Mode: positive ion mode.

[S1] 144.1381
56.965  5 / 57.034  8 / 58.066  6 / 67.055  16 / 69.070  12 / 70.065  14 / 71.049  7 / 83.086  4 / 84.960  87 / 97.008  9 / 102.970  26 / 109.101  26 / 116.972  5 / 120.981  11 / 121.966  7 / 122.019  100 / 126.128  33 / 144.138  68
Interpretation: Likely formula C8H17NO ([M+H]+, ion C8H18NO+). Much of the strong signal is not assigned to this ion. Eluted at 77 s.

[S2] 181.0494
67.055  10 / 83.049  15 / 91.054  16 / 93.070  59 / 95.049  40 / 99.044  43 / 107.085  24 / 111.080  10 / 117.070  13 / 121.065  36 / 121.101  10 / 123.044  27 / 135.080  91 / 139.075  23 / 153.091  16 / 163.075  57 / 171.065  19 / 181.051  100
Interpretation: Composition C9H9O4+; not identified further. Eluted at 77 s.

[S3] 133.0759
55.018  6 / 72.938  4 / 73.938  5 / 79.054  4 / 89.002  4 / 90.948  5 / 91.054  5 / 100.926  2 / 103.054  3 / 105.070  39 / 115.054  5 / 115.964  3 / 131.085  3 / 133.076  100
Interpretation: Likely formula C8H8N2 ([M+H]+, ion C8H9N2+). Eluted at 71 s.

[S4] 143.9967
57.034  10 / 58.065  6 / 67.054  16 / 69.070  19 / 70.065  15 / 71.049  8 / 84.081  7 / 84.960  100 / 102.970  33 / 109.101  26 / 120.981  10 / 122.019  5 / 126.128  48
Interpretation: Reads as inorganic or metal-containing ion. A better scan would help confirm this. Eluted at 78 s.

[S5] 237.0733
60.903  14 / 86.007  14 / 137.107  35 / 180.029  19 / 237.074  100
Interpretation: Tentative composition C10H14NaO5+. Another ion of the same compound would help confirm this. Eluted at 67 s.

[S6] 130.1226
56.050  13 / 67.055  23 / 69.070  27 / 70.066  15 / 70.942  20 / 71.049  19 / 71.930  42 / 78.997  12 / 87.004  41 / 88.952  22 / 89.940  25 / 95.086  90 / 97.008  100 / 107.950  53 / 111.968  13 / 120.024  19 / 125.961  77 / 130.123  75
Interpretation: Likely formula C7H15NO ([M+H]+, ion C7H16NO+). Much of the strong signal is not assigned to this ion. Eluted at 67 s.

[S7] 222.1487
55.055  6 [C4H7+] / 58.066  8 [C3H8N+] / 94.922  4 / 101.060  13 [C5H9O2+] / 122.096  44 [C8H12N+] / 160.970  4 / 162.091  12 [C10H12NO+ (C3H8O lost)] / 178.124  6 / 180.101  6 [C10H14NO2+ (C3H6 lost)] / 222.149  100 [C13H20NO2+ precursor]
Interpretation: Tentative composition C13H20NO2+. Eluted at 81 s.

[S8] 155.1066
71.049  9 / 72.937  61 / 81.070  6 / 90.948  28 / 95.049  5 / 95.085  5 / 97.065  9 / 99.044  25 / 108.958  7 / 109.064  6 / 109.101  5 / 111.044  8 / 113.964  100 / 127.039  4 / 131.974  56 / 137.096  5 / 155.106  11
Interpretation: Likely formula C9H14O2 ([M+H]+, ion C9H15O2+). Much of the strong signal is not assigned to this ion. Eluted at 79 s.

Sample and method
Source given for the study: environmental samples
Acquired on: Q Exactive
Preparation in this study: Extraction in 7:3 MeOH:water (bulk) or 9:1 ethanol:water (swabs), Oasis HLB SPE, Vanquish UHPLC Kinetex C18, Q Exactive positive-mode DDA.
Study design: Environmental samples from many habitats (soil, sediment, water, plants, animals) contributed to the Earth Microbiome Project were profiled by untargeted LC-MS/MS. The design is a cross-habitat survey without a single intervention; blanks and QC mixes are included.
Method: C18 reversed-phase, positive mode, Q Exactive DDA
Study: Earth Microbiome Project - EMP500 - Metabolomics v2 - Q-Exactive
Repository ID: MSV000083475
